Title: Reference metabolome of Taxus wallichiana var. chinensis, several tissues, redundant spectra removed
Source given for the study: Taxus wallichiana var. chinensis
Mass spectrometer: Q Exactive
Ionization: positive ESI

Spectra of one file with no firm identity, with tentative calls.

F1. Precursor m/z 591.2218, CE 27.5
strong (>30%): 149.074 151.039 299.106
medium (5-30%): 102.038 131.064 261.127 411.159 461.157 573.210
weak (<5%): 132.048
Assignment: Ranked ion formulas (unconfirmed): C25H39N2O12S+, score 0.09. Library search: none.

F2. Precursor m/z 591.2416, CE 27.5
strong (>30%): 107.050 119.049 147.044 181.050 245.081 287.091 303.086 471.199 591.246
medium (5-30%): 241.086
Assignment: Ion formula probably C28H40NaO12+.
Peaks: 107.050: C7H7O+; 119.049: C8H7O+; 147.044: C9H7O2+; 181.050: C9H9O4+; 241.086: C15H13O3+; 245.081: C14H13O4+; 287.091: C16H15O5+; 303.086: C16H15O6+; 471.199: C24H32NaO8+ loss of C4H8O4; 591.246: C28H40NaO12+ precursor

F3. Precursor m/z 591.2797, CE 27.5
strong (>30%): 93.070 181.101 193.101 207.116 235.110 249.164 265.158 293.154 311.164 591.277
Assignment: Ion formula probably C31H43O11+.
Peaks: 93.070: C7H9+; 181.101: C14H13+; 193.101: C15H13+; 207.116: C16H15+; 249.164: C19H21+; 265.158: C19H21O+; 293.154: C20H21O2+; 311.164: C20H23O3+; 591.277: C31H43O11+ precursor

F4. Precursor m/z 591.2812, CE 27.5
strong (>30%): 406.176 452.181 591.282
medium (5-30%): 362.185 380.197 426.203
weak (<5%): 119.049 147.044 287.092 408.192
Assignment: Ranked ion formulas (unconfirmed): C32H39N4O7+, score 0.40; C29H45ClN2NaO7+, score 0.11. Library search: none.

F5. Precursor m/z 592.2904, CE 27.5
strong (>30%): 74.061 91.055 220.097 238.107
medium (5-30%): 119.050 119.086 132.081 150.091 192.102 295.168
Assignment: Low-mass fragments fit 150.091 C9H12NO+, 132.081 C9H10N+, 119.086 C9H11+, 91.055 C7H7+. Commonly read as 91.055 (benzyl or tropylium), though other structures fit. No confident formula. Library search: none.

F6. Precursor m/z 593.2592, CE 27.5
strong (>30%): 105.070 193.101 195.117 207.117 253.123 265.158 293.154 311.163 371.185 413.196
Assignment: Ion formula C30H41O12+; adduct and structure open.
Peaks: 105.070: C8H9+; 193.101: C15H13+; 195.117: C15H15+; 207.117: C16H15+; 253.123: C17H17O2+; 265.158: C19H21O+; 293.154: C20H21O2+; 371.185: C22H27O5+; 413.196: C24H29O6+ loss of C6H12O6

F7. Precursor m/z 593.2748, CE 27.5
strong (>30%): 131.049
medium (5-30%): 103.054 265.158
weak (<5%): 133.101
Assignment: Ion formula probably C34H41O9+.
Peaks: 103.054: C8H7+; 131.049: C9H7O+; 133.101: C10H13+; 265.158: C19H21O+

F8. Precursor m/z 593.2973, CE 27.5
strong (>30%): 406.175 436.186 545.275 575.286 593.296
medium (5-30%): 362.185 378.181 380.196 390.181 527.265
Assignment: Neutral losses: H2O to 575.286. Ranked ion formulas (unconfirmed): C32H41N4O7+, score 0.41. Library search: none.

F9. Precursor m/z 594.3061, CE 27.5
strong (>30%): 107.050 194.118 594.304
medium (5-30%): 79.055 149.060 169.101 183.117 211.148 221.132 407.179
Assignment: Low-mass fragments fit 169.101 C13H13+, 107.050 C7H7O+. No confident formula. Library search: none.

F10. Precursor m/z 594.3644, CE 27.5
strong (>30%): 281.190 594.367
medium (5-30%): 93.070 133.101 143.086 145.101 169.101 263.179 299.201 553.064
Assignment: Ion formula probably C32H52NO9+.
Peaks: 93.070: C7H9+; 133.101: C10H13+; 143.086: C11H11+; 145.101: C11H13+; 169.101: C13H13+; 263.179: C20H23+; 281.190: C20H25O+; 299.201: C20H27O2+; 594.367: C32H52NO9+ precursor

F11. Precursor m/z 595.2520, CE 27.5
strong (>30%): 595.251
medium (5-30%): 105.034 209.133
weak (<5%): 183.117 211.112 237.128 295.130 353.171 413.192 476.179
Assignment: C31H40NaO10+; most likely C31H40O10 as [M+Na]+. No structure assigned.
Peaks: 105.034: C7H5O+; 183.117: C14H15+; 209.133: C16H17+; 211.112: C15H15O+; 237.128: C17H17O+; 295.130: C17H20NaO3+; 595.251: C31H40NaO10+ precursor

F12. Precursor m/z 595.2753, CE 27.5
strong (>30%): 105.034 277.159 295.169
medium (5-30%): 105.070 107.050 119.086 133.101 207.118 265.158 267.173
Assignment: Ion formula probably C30H43O12+.
Peaks: 105.034: C7H5O+; 105.070: C8H9+; 107.050: C7H7O+; 119.086: C9H11+; 133.101: C10H13+; 207.118: C16H15+; 265.158: C19H21O+; 277.159: C20H21O+; 295.169: C20H23O2+

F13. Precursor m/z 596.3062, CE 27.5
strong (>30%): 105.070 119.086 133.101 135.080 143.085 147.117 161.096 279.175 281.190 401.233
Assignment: Ion formula probably C30H46NO11+.
Peaks: 105.070: C8H9+; 119.086: C9H11+; 133.101: C10H13+; 135.080: C9H11O+; 143.085: C11H11+; 147.117: C11H15+; 161.096: C11H13O+; 279.175: C20H23O+; 281.190: C20H25O+; 401.233: C24H33O5+ loss of C6H13NO6
Ranked candidates for C30H42O11 [M+NH4]+: CC(=O)OC1C2=C(C)CCC(C(OC(C)=O)C3C4(CO4)C(OC(C)=O)CC(OC(C)=O)C3(C)C1OC(C)=O)C2(C)C, p=8%; CC(=O)OC1C2=C(C)CCC(C(OC(C)=O)C3C4(OC(C)=O)COC4CC(OC(C)=O)C3(C)C1OC(C)=O)C2(C)C, p=5%; not listed, p=87%

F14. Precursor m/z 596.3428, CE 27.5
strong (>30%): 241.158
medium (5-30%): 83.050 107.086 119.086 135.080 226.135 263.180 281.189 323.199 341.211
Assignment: C31H50NO10+; most likely C31H46O10 as [M+NH4]+. No structure assigned.
Peaks: 83.050: C5H7O+; 107.086: C8H11+; 119.086: C9H11+; 135.080: C9H11O+; 241.158: C17H21O+; 263.180: C20H23+; 281.189: C20H25O+; 341.211: C22H29O3+
Ranked candidates for C31H46O10 [M+NH4]+: C=C1C(OC(C)=O)CC(O)C2(C)CC(OC(C)=O)C3=C(C)CC(OC(=O)C(C)C(C)O)C(C(OC(C)=O)C12)C3(C)C, p=29%; C=C1CCC2C(C)(COC3OC(CO)C(O)C(O)C3O)C(OC(=O)C(C)=CC)CCC2(C)C1CCC1=CC(=O)OC1, p=4%; not listed, p=67%

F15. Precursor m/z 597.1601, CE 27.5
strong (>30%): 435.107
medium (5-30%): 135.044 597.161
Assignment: Ion formula probably C30H29O13+.
Peaks: 135.044: C8H7O2+; 435.107: C24H19O8+ loss of C6H10O5; 597.161: C30H29O13+ precursor

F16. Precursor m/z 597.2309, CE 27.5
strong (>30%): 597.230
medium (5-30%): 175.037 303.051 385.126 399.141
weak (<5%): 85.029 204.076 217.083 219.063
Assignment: Tentatively COc1cc(C(O)C(CO)Oc2ccc(C(O)C(CO)Oc3ccc(CCCO)cc3OC)cc2OC)ccc1O or a related isomer (C30H38O11, [M+Na]+).
Peaks: 85.029: C4H5O2+; 175.037: C8H8NaO3+; 219.063: C10H12NaO4+; 303.051: C15H11O7+; 385.126: C19H22NaO7+; 399.141: C20H24NaO7+ loss of C10H14O4; 597.230: C30H38NaO11+ precursor
Ranked candidates for C30H38O11 [M+Na]+: COc1cc(C(O)C(CO)Oc2ccc(C(O)C(CO)Oc3ccc(CCCO)cc3OC)cc2OC)ccc1O, p=33%; not listed, p=67%

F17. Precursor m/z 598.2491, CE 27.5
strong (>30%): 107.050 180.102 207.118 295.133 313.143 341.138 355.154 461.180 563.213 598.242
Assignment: Ion formula probably C28H40NO13+.
Peaks: 107.050: C7H7O+; 180.102: C10H14NO2+; 207.118: C16H15+; 295.133: C19H19O3+; 313.143: C19H21O4+; 341.138: C20H21O5+; 355.154: C21H23O5+; 461.180: C24H29O9+ loss of C4H11NO4; 563.213: C28H35O12+ loss of H2O + NH3

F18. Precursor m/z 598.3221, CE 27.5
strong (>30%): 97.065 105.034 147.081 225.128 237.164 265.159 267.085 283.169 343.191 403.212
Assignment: Ion formula probably C30H48NO11+.
Peaks: 97.065: C6H9O+; 105.034: C7H5O+; 147.081: C10H11O+; 225.128: C16H17O+; 237.164: C18H21+; 265.159: C19H21O+; 283.169: C19H23O2+; 343.191: C21H27O4+; 403.212: C23H31O6+ loss of C7H17NO5

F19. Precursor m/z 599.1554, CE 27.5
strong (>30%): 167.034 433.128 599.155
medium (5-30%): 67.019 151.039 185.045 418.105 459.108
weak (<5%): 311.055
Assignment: C33H27O11+; most likely C33H26O11 as [M+H]+. No structure assigned.
Peaks: 67.019: C4H3O+; 151.039: C8H7O3+; 167.034: C8H7O4+; 185.045: C8H9O5+; 311.055: C17H11O6+; 418.105: C24H18O7+•; 433.128: C25H21O7+ loss of C8H6O4; 459.108: C26H19O8+ loss of C7H8O3; 599.155: C33H27O11+ precursor

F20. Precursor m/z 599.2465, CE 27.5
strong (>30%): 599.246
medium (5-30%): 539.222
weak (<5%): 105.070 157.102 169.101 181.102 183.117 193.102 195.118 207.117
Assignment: Ion formula probably C30H40NaO11+.
Peaks: 105.070: C8H9+; 157.102: C12H13+; 169.101: C13H13+; 181.102: C14H13+; 183.117: C14H15+; 193.102: C15H13+; 195.118: C15H15+; 207.117: C16H15+; 599.246: C30H40NaO11+ precursor

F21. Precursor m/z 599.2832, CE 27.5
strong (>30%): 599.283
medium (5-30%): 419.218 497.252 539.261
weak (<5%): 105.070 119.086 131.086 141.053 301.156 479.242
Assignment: C31H44NaO10+; most likely C31H44O10 as [M+Na]+. No structure assigned.
Peaks: 105.070: C8H9+; 119.086: C9H11+; 131.086: C10H11+; 141.053: C5H10NaO3+; 301.156: C20H22NaO+; 497.252: C27H38NaO7+ loss of C4H6O3; 539.261: C29H40NaO8+ loss of C2H4O2; 599.283: C31H44NaO10+ precursor
Ranked candidates for C31H44O10 [M+Na]+: C=C1C(OC(=O)C(C)C(C)O)CC(OC(C)=O)C2(C)CC(OC(C)=O)C3=C(C)C(=O)CC(C(OC(C)=O)C12)C3(C)C, p=10%; C=C1C(OC(C)=O)CCC2(C)CC(OC(C)=O)C3=C(C)C(=O)C(OC(=O)C(C)C(C)O)C(C(OC(C)=O)C12)C3(C)C (in silico), p=4%; not listed, p=86%

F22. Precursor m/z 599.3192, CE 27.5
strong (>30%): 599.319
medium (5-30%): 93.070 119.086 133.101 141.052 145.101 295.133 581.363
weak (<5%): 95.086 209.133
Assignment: Ion formula probably C32H48NaO9+.
Peaks: 93.070: C7H9+; 95.086: C7H11+; 119.086: C9H11+; 133.101: C10H13+; 141.052: C5H10NaO3+; 145.101: C11H13+; 209.133: C16H17+; 295.133: C19H19O3+; 599.319: C32H48NaO9+ precursor

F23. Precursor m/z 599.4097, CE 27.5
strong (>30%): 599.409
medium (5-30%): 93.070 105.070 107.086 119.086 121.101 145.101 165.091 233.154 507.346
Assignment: Ion formula probably C40H55O4+.
Peaks: 93.070: C7H9+; 105.070: C8H9+; 107.086: C8H11+; 119.086: C9H11+; 121.101: C9H13+; 145.101: C11H13+; 165.091: C10H13O2+; 233.154: C15H21O2+; 507.346: C33H47O4+ loss of C7H8; 599.409: C40H55O4+ precursor

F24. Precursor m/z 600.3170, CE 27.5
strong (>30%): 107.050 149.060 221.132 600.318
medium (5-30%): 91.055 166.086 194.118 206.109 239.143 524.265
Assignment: Ion formula probably C33H46NO9+.
Peaks: 91.055: C7H7+; 107.050: C7H7O+; 149.060: C9H9O2+; 166.086: C9H12NO2+; 194.118: C11H16NO2+; 206.109: C16H14+•; 221.132: C17H17+; 239.143: C17H19O+; 524.265: C30H38NO7+ loss of C3H8O2; 600.318: C33H46NO9+ precursor

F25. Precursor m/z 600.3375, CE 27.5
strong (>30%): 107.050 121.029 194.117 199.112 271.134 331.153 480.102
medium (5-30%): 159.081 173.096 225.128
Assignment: Low-mass fragments fit 107.050 C7H7O+. No confident formula. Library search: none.

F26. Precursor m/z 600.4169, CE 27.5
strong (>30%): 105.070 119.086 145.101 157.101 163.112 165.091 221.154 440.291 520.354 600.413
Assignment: Low-mass fragments fit 163.112 C11H15O+, 145.101 C11H13+, 119.086 C9H11+, 105.070 C8H9+. No confident formula. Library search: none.

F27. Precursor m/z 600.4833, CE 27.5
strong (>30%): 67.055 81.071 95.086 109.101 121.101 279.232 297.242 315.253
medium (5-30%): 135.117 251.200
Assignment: C34H66NO7+; most likely C34H62O7 as [M+NH4]+. No structure assigned.
Peaks: 67.055: C5H7+; 81.071: C6H9+; 95.086: C7H11+; 109.101: C8H13+; 121.101: C9H13+; 135.117: C10H15+; 251.200: C16H27O2+; 279.232: C18H31O2+; 297.242: C18H33O3+; 315.253: C18H35O4+

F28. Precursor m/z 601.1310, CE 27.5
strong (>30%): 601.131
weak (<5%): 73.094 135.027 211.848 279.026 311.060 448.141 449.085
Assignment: Ion formula probably C30H26NaO12+.
Peaks: 279.026: C14H8NaO5+; 449.085: C22H18NaO9+ loss of C8H8O3; 601.131: C30H26NaO12+ precursor
Ranked candidates for C30H26O12 [M+Na]+: Oc1ccc(C2Oc3c(c(O)cc(O)c3-c3c(O)cc(O)c4c3OC(c3ccc(O)c(O)c3)C(O)C4)CC2O)cc1O, p=14%; not listed, p=86%

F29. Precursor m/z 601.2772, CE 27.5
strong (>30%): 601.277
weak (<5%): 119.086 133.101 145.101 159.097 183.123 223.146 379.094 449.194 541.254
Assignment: Ion formula probably C34H42NaO8+.
Peaks: 119.086: C9H11+; 133.101: C10H13+; 145.101: C11H13+; 449.194: C25H30NaO6+ loss of C9H12O2; 601.277: C34H42NaO8+ precursor

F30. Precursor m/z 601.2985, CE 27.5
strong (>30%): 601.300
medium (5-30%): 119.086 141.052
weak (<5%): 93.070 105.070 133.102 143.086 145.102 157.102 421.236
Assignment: C31H46NaO10+; most likely C31H46O10 as [M+Na]+. No structure assigned.
Peaks: 93.070: C7H9+; 105.070: C8H9+; 119.086: C9H11+; 133.102: C10H13+; 141.052: C5H10NaO3+; 143.086: C11H11+; 145.102: C11H13+; 157.102: C12H13+; 421.236: C25H34NaO4+ loss of C6H12O6; 601.300: C31H46NaO10+ precursor
Ranked candidates for C31H46O10 [M+Na]+: C=C1C(OC(C)=O)CC(O)C2(C)CC(OC(C)=O)C3=C(C)CC(OC(=O)C(C)C(C)O)C(C(OC(C)=O)C12)C3(C)C, p=29%; not listed, p=71%

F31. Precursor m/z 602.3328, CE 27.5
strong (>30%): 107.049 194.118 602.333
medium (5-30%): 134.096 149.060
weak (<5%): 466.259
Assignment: Ranked ion formulas (unconfirmed): C33H48NO9+, score 0.84. If C33H48NO9+: main product ions: 466.259 C28H36NO5+, 194.118 C11H16NO2+, 149.060 C9H9O2+, 107.049 C7H7O+. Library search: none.

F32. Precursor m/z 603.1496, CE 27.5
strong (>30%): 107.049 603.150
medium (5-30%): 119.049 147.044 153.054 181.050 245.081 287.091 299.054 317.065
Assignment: C32H27O12+; most likely C32H26O12 as [M+H]+. No structure assigned.
Peaks: 107.049: C7H7O+; 119.049: C8H7O+; 147.044: C9H7O2+; 153.054: C8H9O3+; 181.050: C9H9O4+; 245.081: C14H13O4+; 287.091: C16H15O5+; 317.065: C16H13O7+; 603.150: C32H27O12+ precursor

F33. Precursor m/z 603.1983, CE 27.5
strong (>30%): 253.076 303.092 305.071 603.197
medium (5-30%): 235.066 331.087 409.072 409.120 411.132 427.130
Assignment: No confident formula. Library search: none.

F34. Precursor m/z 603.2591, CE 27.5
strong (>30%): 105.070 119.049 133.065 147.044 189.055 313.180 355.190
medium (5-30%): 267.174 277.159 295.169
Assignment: Ion formula probably C35H39O9+.
Peaks: 105.070: C8H9+; 119.049: C8H7O+; 133.065: C9H9O+; 147.044: C9H7O2+; 189.055: C11H9O3+; 267.174: C19H23O+; 277.159: C20H21O+; 295.169: C20H23O2+; 313.180: C20H25O3+; 355.190: C22H27O4+
